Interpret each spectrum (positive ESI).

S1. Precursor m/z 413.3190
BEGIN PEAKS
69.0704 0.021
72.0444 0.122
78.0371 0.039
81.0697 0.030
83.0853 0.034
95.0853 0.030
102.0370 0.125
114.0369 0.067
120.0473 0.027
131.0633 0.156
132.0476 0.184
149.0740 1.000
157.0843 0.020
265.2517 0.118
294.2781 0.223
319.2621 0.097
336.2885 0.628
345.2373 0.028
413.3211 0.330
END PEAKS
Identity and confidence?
Ion C23H45N2O2S+, likely [M+H]+ of C23H44N2O2S; structure open. Confidence 0.89. Eluted at 8.9 min. CE 27.5.
Fragment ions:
- 72.0444 C3H6NO+
- 102.0370 C4H8NS+
- 114.0369 C5H8NS+
- 131.0633 C5H11N2S+
- 132.0476 C5H10NOS+
- 149.0740 C5H13N2OS+
- 265.2517 C18H33O+
- 294.2781 C19H36NO+
- 319.2621 C21H35O2+ loss of C2H10N2S
- 336.2885 C21H38NO2+ loss of C2H7NS
- 413.3211 precursor
Chance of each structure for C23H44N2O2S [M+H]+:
- CCCCCCCCC=CCCCCCCCC(=O)NCCC(=O)NCCS (in silico) (18%)
- something else (82%)

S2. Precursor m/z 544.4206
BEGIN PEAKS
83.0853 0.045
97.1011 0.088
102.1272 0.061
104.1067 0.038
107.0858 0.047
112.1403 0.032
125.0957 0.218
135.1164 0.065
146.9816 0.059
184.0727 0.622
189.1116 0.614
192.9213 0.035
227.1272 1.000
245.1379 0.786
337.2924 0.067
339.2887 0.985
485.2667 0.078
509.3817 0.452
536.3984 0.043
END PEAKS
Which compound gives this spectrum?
Candidate ion formulas, none certain: C30H58NO7+ 0.66. Assuming C30H58NO7+: assigned ions: 509.3817 C30H53O6+, 339.2887 C21H39O3+, 245.1379 C12H21O5+, 227.1272 C12H19O4+, 189.1116 C9H17O4+, 135.1164 C10H15+, 125.0957 C8H13O+, 107.0858 C8H11+, 102.1272 C6H16N+, 97.1011 C7H13+, 83.0853 C6H11+. Eluted at 8.9 min. CE 27.5.

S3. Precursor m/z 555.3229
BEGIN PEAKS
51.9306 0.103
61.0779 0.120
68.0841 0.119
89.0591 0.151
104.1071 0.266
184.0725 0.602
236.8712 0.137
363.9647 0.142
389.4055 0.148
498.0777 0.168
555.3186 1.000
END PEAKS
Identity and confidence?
By mass alone: 104.1071 C5H14NO+, 89.0591 C4H9O2+. Eluted at 8.9 min. CE 27.5.

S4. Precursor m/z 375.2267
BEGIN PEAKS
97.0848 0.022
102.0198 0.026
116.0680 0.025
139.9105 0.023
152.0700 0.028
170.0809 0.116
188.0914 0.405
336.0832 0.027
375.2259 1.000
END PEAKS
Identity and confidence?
Ion formula probably C21H31N2O4+. Confidence 0.70. Eluted at 9.1 min. CE 27.5.
Fragment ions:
- 152.0700 C8H10NO2+
- 170.0809 C8H12NO3+
- 188.0914 C8H14NO4+
- 375.2259 precursor

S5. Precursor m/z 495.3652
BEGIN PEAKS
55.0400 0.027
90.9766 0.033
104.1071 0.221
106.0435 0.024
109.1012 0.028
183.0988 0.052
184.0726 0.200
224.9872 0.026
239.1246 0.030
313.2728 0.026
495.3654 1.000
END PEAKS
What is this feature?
By mass alone: 109.1012 C8H13+, 104.1071 C5H14NO+. Eluted at 8.9 min. CE 27.5.

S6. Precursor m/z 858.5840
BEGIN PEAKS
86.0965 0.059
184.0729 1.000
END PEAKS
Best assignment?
Ion formula probably C46H85NO11P+. This scan alone may not settle the call. Confidence 0.74. Eluted at 9.1 min. CE 27.5.
Fragment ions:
- 86.0965 C5H12N+

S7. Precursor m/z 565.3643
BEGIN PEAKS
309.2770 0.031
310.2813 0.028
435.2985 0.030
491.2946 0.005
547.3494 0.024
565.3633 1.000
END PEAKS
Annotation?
Ion C29H54N2NaO5S+, likely [M+Na]+ of C29H54N2O5S; structure open. Class: Fatty Acyls. Another ion of the same compound would help confirm this. Confidence 0.89. Eluted at 9.1 min. CE 27.5.
Fragment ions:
- 309.2770 C18H38NaO2+
- 565.3633 precursor

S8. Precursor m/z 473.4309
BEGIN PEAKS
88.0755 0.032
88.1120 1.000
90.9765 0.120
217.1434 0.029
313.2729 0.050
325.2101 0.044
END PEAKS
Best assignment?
A weak lead: CAR 20:0, C27H53NO4, [M+NH4]+. Another ion of the same compound would help confirm this. Confidence 0.53. Eluted at 8.9 min. CE 27.5.
Fragment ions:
- 88.1120 C5H14N+
- 313.2729 C19H37O3+

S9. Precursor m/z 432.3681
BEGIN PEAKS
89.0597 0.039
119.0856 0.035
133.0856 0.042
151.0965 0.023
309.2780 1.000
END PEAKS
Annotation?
Ion C24H50NO5+, likely [M+NH4]+ of C24H46O5; structure open. Some main peaks are unassigned, so the spectrum may be mixed. Eluted at 9.1 min. CE 27.5.

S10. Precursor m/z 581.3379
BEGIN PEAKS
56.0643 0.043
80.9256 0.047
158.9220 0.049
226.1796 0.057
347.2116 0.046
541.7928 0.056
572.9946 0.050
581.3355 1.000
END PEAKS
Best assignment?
Composition C29H54KN2O5S+; not identified further. Another ion of the same compound would help confirm this. Eluted at 9.0 min. CE 27.5.

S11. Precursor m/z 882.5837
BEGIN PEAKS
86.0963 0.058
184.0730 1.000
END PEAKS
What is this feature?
Ion formula probably C48H85NO11P+. This scan alone may not settle the call. Confidence 0.70. Eluted at 8.9 min. CE 27.5.
Fragment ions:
- 86.0963 C5H12N+
Chance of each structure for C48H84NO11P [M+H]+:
- PC(PGF2alpha/20:3(5Z,8Z,11Z)), CCCCCCCCC=CCC=CCC=CCCCC(=O)OC(COC(=O)CCCC=CCC1C(O)CC(O)C1C=CC(O)CCCCC)COP(=O)([O-])OCC[N+](C)(C)C (11%)
- something else (89%)

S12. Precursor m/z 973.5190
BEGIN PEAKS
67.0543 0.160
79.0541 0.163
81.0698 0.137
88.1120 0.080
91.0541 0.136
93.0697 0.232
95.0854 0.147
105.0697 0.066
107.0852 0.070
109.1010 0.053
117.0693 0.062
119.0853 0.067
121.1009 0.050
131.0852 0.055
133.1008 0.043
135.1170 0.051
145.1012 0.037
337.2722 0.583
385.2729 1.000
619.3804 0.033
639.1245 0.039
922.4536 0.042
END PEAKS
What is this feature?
By mass alone: 135.1170 C10H15+, 131.0852 C10H11+, 119.0853 C9H11+, 117.0693 C9H9+, 109.1010 C8H13+, 107.0852 C8H11+, 105.0697 C8H9+, 95.0854 C7H11+, 93.0697 C7H9+, 91.0541 C7H7+, 88.1120 C5H14N+, 81.0698 C6H9+, 79.0541 C6H7+, 67.0543 C5H7+. Eluted at 8.9 min. CE 27.5.

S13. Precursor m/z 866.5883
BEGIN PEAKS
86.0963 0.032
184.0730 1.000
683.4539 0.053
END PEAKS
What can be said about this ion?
A weak lead: PC 40:6;O2, C48H84NO10P, [M+H]+. Confidence 0.66. Eluted at 9.2 min. CE 27.5.

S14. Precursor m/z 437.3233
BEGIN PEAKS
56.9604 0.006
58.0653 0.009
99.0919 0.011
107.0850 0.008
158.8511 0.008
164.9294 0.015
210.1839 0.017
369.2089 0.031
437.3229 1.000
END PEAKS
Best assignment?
Ion formula probably C24H46NaO5+. Another ion of the same compound would help confirm this. Eluted at 9.1 min. CE 27.5.

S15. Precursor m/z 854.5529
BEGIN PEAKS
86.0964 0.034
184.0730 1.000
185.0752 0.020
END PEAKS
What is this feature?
Ion formula probably C46H81NO11P+. Confidence 0.72. Eluted at 9.2 min. CE 27.5.

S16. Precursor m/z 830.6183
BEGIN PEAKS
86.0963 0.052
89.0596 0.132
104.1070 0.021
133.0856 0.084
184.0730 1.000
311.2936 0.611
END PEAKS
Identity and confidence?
By mass alone: 133.0856 C6H13O3+, 89.0596 C4H9O2+, 86.0963 C5H12N+. Eluted at 8.9 min. CE 27.5.

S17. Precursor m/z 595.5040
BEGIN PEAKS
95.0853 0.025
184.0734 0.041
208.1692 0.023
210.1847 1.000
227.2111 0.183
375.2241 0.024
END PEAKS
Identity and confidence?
Candidate ion formulas, none certain: C35H67N2O5+ 0.72. Assuming C35H67N2O5+: fragments: 227.2111 C13H27N2O+, 210.1847 C13H24NO+. Eluted at 9.1 min. CE 27.5.

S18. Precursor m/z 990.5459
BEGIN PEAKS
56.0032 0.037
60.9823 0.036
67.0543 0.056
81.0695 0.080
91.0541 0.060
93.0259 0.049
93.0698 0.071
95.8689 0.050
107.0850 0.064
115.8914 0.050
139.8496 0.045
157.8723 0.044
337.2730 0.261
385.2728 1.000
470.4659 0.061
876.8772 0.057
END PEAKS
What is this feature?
By mass alone: 107.0850 C8H11+, 93.0698 C7H9+, 91.0541 C7H7+, 81.0695 C6H9+, 67.0543 C5H7+. Eluted at 9.0 min. CE 27.5.

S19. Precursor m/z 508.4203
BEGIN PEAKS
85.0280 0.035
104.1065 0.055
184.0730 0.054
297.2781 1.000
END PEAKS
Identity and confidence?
By mass alone: 104.1065 C5H14NO+. Candidate ion formulas, none certain: C27H58NO7+ 0.12. Eluted at 9.0 min. CE 27.5.

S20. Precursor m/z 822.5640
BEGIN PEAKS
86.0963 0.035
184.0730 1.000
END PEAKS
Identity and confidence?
Likely the lipid PC 38:6;O (C46H80NO9P, [M+H]+). Confidence 0.86. Eluted at 9.1 min. CE 27.5.

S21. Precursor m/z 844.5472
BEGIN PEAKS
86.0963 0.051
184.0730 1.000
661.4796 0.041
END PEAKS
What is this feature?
Ion formula probably C46H80NNaO9P+. Confidence 0.64. Eluted at 9.0 min. CE 27.5.
Fragment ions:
- 86.0963 C5H12N+

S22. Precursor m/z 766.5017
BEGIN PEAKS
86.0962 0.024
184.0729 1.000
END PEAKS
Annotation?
A weak lead: PC 34:6;O, C42H72NO9P, [M+H]+. Confidence 0.55. Eluted at 8.9 min. CE 27.5.

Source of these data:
Mass spectrometer: Thermo Q Exactive Orbitrap
Method: positive mode
Run type: pooled QC
Sample: material: Heart; sample source: Heart; genotype: WT; treatment: Control Diet
Dataset: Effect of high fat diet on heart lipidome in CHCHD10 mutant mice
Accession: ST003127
